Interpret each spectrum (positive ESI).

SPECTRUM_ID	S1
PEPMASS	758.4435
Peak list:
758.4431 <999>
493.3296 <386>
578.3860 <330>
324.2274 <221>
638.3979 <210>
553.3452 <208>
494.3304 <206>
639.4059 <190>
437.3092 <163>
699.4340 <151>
No confident formula. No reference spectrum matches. Elutes at 5.6 min.

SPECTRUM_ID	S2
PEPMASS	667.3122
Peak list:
667.3126 <999> = precursor
503.2435 <258>
580.3028 <191>
563.3021 <189> = C35H39N4O3+
465.2258 <186>
565.2477 <174>
649.2974 <121> = C38H41N4O6+ loss of H2O
547.2351 <112> = C33H31N4O4+
564.3030 <109>
521.2607 <107> = C30H37N2O6+
Tentative composition C38H43N4O7+. Elutes at 9.2 min.
Chance of each structure for C38H42N4O7 [M+H]+: CCCOC(=O)CCC1C2=NC(=CC3=NC(=CC4=NC(=CC5=NC6=C2C(O)(C(=O)OC)OC(=O)C6=C5C)C(CC)=C4C)C(CC)=C3C)C1C (in silico) 0.10; not listed 0.90

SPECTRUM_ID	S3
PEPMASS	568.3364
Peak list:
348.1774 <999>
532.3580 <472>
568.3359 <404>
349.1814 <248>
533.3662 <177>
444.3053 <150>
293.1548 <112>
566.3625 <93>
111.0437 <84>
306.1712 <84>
Mass differences fit HCl to 532.3580. Low-mass fragments fit 111.0437 C6H7O2+. No confident formula. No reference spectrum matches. Elutes at 7.1 min.

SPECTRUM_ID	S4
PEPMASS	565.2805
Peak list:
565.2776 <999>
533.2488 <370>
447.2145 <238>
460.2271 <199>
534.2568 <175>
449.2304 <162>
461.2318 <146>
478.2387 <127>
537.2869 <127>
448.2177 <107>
Mass differences fit CO to 537.2869. No confident formula. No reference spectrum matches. Elutes at 8.4 min.

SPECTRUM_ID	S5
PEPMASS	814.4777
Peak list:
814.4769 <999> = precursor
156.1011 <632> = C8H14NO2+
418.1780 <276>
128.1070 <264> = C7H14NO+
156.0476 <244> = C7H10NOS+
812.4649 <215>
243.1700 <205> = C12H23N2O3+
182.1167 <190> = C10H16NO2+
333.1266 <164>
292.1732 <142>
Tentatively Apratoxin S7, CCC(C)C1C(=O)N2CCCC2C(=O)OC(C(C)(C)C)CC(C)CC(O)CC2=NC(CCC(=O)NC(Cc3ccc(OC)cc3)C(=O)N(C)C(C)C(=O)N1C)CS2 or a related isomer (C43H67N5O8S, [M+H]+). Class: Peptidomimetics. Elutes at 5.1 min.
Chance of each structure for C43H67N5O8S [M+H]+: Apratoxin S7, CCC(C)C1C(=O)N2CCCC2C(=O)OC(C(C)(C)C)CC(C)CC(O)CC2=NC(CCC(=O)NC(Cc3ccc(OC)cc3)C(=O)N(C)C(C)C(=O)N1C)CS2 0.26; not listed 0.74

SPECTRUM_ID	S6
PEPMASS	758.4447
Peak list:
758.4454 <999> = precursor
578.3795 <176> = C34H53NNaO5+
638.4036 <176>
579.3829 <146> = C31H56NaO8+
493.3284 <123>
553.3519 <102> = C34H49O6+
613.3634 <94>
507.3660 <79>
147.1158 <77> = C11H15+
169.1084 <75>
Tentative composition C40H65NNaO11+. This ion alone may not settle the call. Elutes at 5.4 min.

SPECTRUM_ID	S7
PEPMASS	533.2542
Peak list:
533.2540 <999> = precursor
515.2441 <682> = C33H31N4O2+ loss of H2O
500.2195 <275> = C32H28N4O2+•
516.2448 <271>
487.2465 <100> = C32H31N4O+ loss of CH2O2
505.2567 <90> = C32H33N4O2+ loss of CO
496.3796 <63>
501.2255 <62>
490.2326 <58>
518.2259 <58>
Tentative composition C33H33N4O3+. Elutes at 8.2 min.

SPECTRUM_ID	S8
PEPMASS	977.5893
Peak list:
335.2323 <999>
222.1483 <574>
336.2349 <199>
545.3675 <85>
223.1505 <80>
658.4537 <73>
324.2281 <46> = C17H30N3O3+
756.4449 <41>
Tentatively Apramide A, C#CCCCCC(C)C(=O)N(C)C(C)C(=O)N(C)C(C(=O)N1CCCC1C(=O)N(C)C(C(=O)N(C)C(C(=O)N(C)C(Cc1ccc(OC)cc1)C(=O)N(C)Cc1nccs1)C(C)C)C(C)C)C(C)C or a related isomer (C52H80N8O8S, [M+H]+). Class: Peptidomimetics. Elutes at 6.1 min.
Chance of each structure for C52H80N8O8S [M+H]+: Apramide A, C#CCCCCC(C)C(=O)N(C)C(C)C(=O)N(C)C(C(=O)N1CCCC1C(=O)N(C)C(C(=O)N(C)C(C(=O)N(C)C(Cc1ccc(OC)cc1)C(=O)N(C)Cc1nccs1)C(C)C)C(C)C)C(C)C 0.31; not listed 0.69

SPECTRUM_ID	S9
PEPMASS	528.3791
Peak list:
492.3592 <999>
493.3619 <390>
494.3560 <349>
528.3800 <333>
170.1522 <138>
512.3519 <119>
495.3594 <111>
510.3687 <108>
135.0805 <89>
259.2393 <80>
Mass differences fit H2O to 510.3687, 2 H2O to 492.3592. Low-mass fragments fit 135.0805 C9H11O+. No confident formula. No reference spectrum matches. Elutes at 7.1 min.

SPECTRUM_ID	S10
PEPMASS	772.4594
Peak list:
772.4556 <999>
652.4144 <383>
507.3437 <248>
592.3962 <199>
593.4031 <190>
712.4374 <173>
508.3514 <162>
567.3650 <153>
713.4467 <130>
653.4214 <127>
Mass differences fit C2H4O2 to 712.4374, C6H12O6 to 592.3962. No confident formula. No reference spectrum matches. Elutes at 6.5 min.

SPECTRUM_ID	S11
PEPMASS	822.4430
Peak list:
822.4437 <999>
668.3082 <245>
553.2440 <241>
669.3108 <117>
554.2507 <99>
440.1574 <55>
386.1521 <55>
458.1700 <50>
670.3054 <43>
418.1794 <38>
Likely formula C42H65N5O8S ([M+Na]+, ion C42H65N5NaO8S+). Elutes at 4.0 min.

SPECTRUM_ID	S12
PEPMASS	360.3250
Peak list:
360.3250 <999> = precursor
105.0696 <488> = C8H9+
122.0966 <79> = C8H12N+
103.0540 <47> = C8H7+
106.0736 <45>
256.2578 <30>
106.0524 <23>
123.1161 <23> = C9H15+
[M+H]+ of C24H41NO; probably C16 0 N-Acyl 2-phenylethylamine, CCCCCCCCCCCCCCCC(=O)NCCc1ccccc1 or a near isomer. Class: Fatty Acyls. Elutes at 9.0 min.
Chance of each structure for C24H41NO [M+H]+: C16 0 N-Acyl 2-phenylethylamine, CCCCCCCCCCCCCCCC(=O)NCCc1ccccc1 0.80; not listed 0.20

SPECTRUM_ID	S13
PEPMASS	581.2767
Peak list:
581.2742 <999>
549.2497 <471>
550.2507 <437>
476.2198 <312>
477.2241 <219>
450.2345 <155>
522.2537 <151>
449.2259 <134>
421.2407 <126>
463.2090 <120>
Mass differences fit CH4O to 549.2497. No confident formula. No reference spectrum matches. Elutes at 8.3 min.

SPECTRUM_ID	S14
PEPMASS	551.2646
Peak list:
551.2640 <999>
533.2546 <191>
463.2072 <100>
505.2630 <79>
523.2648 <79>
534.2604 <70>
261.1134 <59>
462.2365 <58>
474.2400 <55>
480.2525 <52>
Mass differences fit H2O to 533.2546. No confident formula. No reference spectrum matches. Elutes at 6.7 min.

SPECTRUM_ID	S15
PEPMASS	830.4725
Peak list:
830.4736 <999> = precursor
308.1676 <579> = C17H26NO2S+
156.1023 <502> = C8H14NO2+
154.0309 <474> = C7H8NOS+
290.1553 <416> = C17H24NOS+
397.3075 <328>
485.2442 <308> = C27H37N2O4S+
243.1666 <280>
100.1130 <278>
213.1561 <244>
Likely formula C43H67N5O9S ([M+H]+, ion C43H68N5O9S+). Class: Peptidomimetics. Elutes at 4.4 min.

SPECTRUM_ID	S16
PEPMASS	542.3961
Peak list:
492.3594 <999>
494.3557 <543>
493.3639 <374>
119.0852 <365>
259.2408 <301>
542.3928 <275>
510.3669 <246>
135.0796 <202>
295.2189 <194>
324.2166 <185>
Low-mass fragments fit 119.0852 C9H11+. No confident formula. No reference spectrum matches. Elutes at 8.2 min.

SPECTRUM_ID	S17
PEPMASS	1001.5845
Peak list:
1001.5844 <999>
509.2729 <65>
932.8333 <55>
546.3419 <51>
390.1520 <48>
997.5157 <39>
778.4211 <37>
Likely formula C52H82N8O8S ([M+Na]+, ion C52H82N8NaO8S+). This ion alone may not settle the call. Elutes at 6.9 min.

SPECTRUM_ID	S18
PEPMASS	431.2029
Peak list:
431.2019 <999> = precursor
205.1211 <322> = C13H17O2+
91.0565 <92>
119.0882 <72>
132.0595 <72>
205.0836 <66> = C10H14NaO3+
206.1239 <54>
Likely formula C22H32O7 ([M+Na]+, ion C22H32NaO7+). This scan alone may not settle the call. Elutes at 6.2 min.
Chance of each structure for C22H32O7 [M+Na]+: Anaenoic acid, CCCCCc1cccc(OC)c1C(=O)OC(C(=O)OC(C)C(=O)O)C(C)CC 0.40; not listed 0.60

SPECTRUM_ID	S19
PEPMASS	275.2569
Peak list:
257.2460 <999> = C16H33O2+ loss of H2O
275.2573 <489> = precursor
258.2491 <207>
135.1151 <113>
187.1660 <73>
145.1202 <66>
103.0755 <63> = C5H11O2+
152.1533 <61>
215.1959 <60>
109.1037 <53>
Tentative composition C16H35O3+. This ion alone may not settle the call. Elutes at 8.2 min.

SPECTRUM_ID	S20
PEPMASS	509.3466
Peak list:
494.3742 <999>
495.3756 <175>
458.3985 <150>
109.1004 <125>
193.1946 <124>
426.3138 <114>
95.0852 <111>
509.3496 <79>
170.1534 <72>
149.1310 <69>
Low-mass fragments fit 109.1004 C8H13+, 95.0852 C7H11+. No confident formula. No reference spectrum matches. Elutes at 8.9 min.

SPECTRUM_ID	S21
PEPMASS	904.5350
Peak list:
403.2581 <999>
776.4922 <563>
100.1125 <390> = C6H14N+
290.1329 <233> = C11H20N3O6+
340.2576 <164> = C18H34N3O3+
276.1594 <153>
248.1638 <148>
404.2589 <147>
343.2032 <131>
277.1610 <113>
Likely formula C49H73N7O7S ([M+H]+, ion C49H74N7O7S+). Class: Carboxylic acids and derivatives. Elutes at 6.7 min.

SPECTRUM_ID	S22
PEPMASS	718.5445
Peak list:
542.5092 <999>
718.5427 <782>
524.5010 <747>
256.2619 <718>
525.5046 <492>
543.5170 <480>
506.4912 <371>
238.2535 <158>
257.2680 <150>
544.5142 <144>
Tentative composition C39H76NO10+. This scan alone may not settle the call. Elutes at 9.3 min.

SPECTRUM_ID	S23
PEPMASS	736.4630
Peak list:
524.3729 <999> = C33H50NO4+
584.3926 <371> = C35H54NO6+
525.3768 <334>
556.3998 <310> = C34H54NO5+
173.1304 <177>
227.1776 <153> = C17H23+
159.1164 <148> = C12H15+
322.2027 <145>
470.3254 <134> = C29H44NO4+
421.3122 <130>
Tentative composition C40H66NO11+. Elutes at 5.5 min.

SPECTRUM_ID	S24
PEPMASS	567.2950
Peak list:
567.2959 <999> = precursor
278.1720 <183> = C14H22N4O2+•
421.2360 <132>
479.2442 <130>
494.2642 <121> = C31H34N4O2+•
495.2733 <107> = C31H35N4O2+ loss of C3H4O2
128.1178 <102> = C6H14N3+
306.1656 <102>
422.2459 <93> = C30H32NO+
480.2483 <83> = C30H32N4O2+•
Likely formula C34H38N4O4 ([M+H]+, ion C34H39N4O4+). Class: Tetrapyrroles and derivatives. This scan alone may not settle the call. Elutes at 6.5 min.

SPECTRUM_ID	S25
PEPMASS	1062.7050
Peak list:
326.2055 <999> = C16H28N3O4+
1046.6858 <711> = C55H94N6O13+•
1045.6748 <692> = C55H93N6O13+ loss of NH3
294.1793 <632> = C15H24N3O3+
703.4304 <451>
1035.6414 <372>
213.1193 <330> = C5H17N4O5+
551.2686 <293>
1047.6749 <274> = C54H93N7O13+•
211.1425 <256> = C11H19N2O2+
Likely formula C55H92N6O13 ([M+NH4]+, ion C55H96N7O13+). Class: Peptidomimetics. Elutes at 6.7 min.
Chance of each structure for C55H92N6O13 [M+NH4]+: Norlyngbyastatin 2, CCC1CCCC(O)C(C)C(=O)OC(C)C(C)CC=C(C)C(=O)CC(=O)N(C)C(C(C)CC)C(=O)N(C)C(C(C)C)C(=O)N(C)C(COC)C(=O)N2CCCC2C(=O)N(C)C(C(C)C)C(=O)N2CCCC2C(=O)O1 0.51; not listed 0.49

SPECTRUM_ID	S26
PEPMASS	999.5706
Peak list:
999.5694 <999> = precursor
508.2719 <60>
509.2805 <59>
814.3802 <27> = C42H57N5NaO8S+
508.7838 <24>
512.3131 <23>
755.9351 <23>
237.1334 <21>
665.3430 <20>
758.4563 <19>
Likely formula C52H80N8O8S ([M+Na]+, ion C52H80N8NaO8S+). Class: Peptidomimetics. This ion alone may not settle the call. Elutes at 6.1 min.

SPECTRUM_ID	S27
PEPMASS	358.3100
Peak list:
358.3097 <999> = precursor
105.0695 <389> = C8H9+
122.0972 <80>
103.0552 <77>
246.1644 <32>
106.0728 <30>
135.1163 <24> = C10H15+
148.0768 <23>
104.0569 <21>
204.1398 <20>
Ion formula C24H40NO+; adduct and structure open. This scan alone may not settle the call. Elutes at 8.3 min.

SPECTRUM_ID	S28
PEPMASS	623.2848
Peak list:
623.2841 <999> = precursor
545.2524 <523> = C34H33N4O3+ loss of C2H6O3
573.2438 <449>
574.2506 <231>
459.2206 <222> = C23H31N4O6+
605.2706 <210> = C36H37N4O5+ loss of H2O
546.2623 <205>
477.2263 <142> = C30H29N4O2+
486.2125 <131> = C29H30N2O5+•
503.2387 <125> = C31H35O6+
Likely formula C36H38N4O6 ([M+H]+, ion C36H39N4O6+). Class: Tetrapyrroles and derivatives. This scan alone may not settle the call. Elutes at 8.7 min.

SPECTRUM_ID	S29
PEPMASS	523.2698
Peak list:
523.2695 <999> = precursor
435.2160 <271> = C28H27N4O+ loss of C4H8O2
450.2412 <188> = C31H32NO2+ loss of CH3N3O
436.2208 <90>
495.2723 <70> = C31H35N4O2+ loss of CO
421.2005 <68> = C27H25N4O+
451.2440 <55>
449.2322 <48> = C29H29N4O+ loss of C3H6O2
477.2612 <37> = C31H33N4O+ loss of CH2O2
421.2373 <32> = C28H29N4+
Likely formula C32H34N4O3 ([M+H]+, ion C32H35N4O3+). Class: Tetrapyrroles and derivatives. Elutes at 8.2 min.

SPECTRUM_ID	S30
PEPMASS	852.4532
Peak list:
852.4551 <999> = precursor
698.3169 <192>
794.4589 <182> = C42H67N4NaO7S+•
583.2488 <167>
795.4727 <158>
584.2532 <105>
818.4731 <93>
699.3230 <85>
549.2853 <73>
700.3167 <66>
Likely formula C43H67N5O9S ([M+Na]+, ion C43H67N5NaO9S+). Class: Peptidomimetics. This ion alone may not settle the call. Elutes at 4.4 min.

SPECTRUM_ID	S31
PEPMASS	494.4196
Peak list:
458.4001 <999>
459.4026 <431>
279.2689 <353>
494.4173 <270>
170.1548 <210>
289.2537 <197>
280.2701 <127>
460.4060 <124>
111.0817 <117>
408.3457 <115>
No confident formula. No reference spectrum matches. Elutes at 7.6 min.

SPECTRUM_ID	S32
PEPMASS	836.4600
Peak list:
836.4592 <999> = precursor
682.3251 <265>
567.2610 <165>
683.3300 <108>
834.4454 <86>
684.3251 <52> = C34H51N3NaO8S+
386.1484 <47>
458.1690 <37>
569.2574 <36>
568.2629 <29>
Tentative composition C43H67N5NaO8S+. This scan alone may not settle the call. Elutes at 5.1 min.
Chance of each structure for C43H67N5O8S [M+Na]+: Apratoxin S7, CCC(C)C1C(=O)N2CCCC2C(=O)OC(C(C)(C)C)CC(C)CC(O)CC2=NC(CCC(=O)NC(Cc3ccc(OC)cc3)C(=O)N(C)C(C)C(=O)N1C)CS2 0.15; CCC(C)C1NC(=O)C(C)NC(=O)C(Cc2ccc(OC)cc2)NC(=O)CCC2CSC(=N2)C(C)(C)C(O)CC(C)CC(C(C)(C)C)OC(=O)C2CCCN2C1=O 0.05; not listed 0.80

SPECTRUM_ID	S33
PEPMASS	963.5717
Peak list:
321.2168 <999>
208.1321 <550>
322.2178 <314>
531.3522 <156>
209.1378 <148>
644.4377 <108>
532.3559 <101>
335.2272 <86> = C14H31N4O5+
437.3039 <72>
324.2243 <70>
Likely formula C51H78N8O8S ([M+H]+, ion C51H79N8O8S+). Class: Peptidomimetics. Elutes at 5.6 min.
Chance of each structure for C51H78N8O8S [M+H]+: Apramide B, C#CCCCCCC(=O)N(C)C(C)C(=O)N(C)C(C(=O)N1CCCC1C(=O)N(C)C(C(=O)N(C)C(C(=O)N(C)C(Cc1ccc(OC)cc1)C(=O)N(C)Cc1nccs1)C(C)C)C(C)C)C(C)C 0.30; not listed 0.70

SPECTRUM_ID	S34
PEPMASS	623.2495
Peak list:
623.2511 <999> = precursor
536.2397 <777>
491.2086 <669> = C30H27N4O3+
537.2405 <399>
492.2135 <271>
367.1953 <190>
501.2316 <179>
563.2275 <174> = C33H31N4O5+ loss of C2H4O2
503.2354 <126>
551.2673 <126>
Tentative composition C35H35N4O7+. Elutes at 7.6 min.
Chance of each structure for C35H34N4O7 [M+H]+: C=CC1=C(C)C2=NC1=CC1=NC(=CC3=NC4=C(C5=NC(=C2)C(C)C5CCC(=O)O)C(O)(C(=O)OC)OC(=O)C4=C3C)C(CC)=C1C (in silico) 0.12; not listed 0.88

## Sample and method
Organism or sample type: Alcyonacea (coral)
MS platform: maXis 4G
Preparation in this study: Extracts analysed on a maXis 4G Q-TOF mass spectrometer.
This injection: method: maXis 4G, LC-MS/MS; material: coral extract
Dataset: SIO coral
Tags: coral
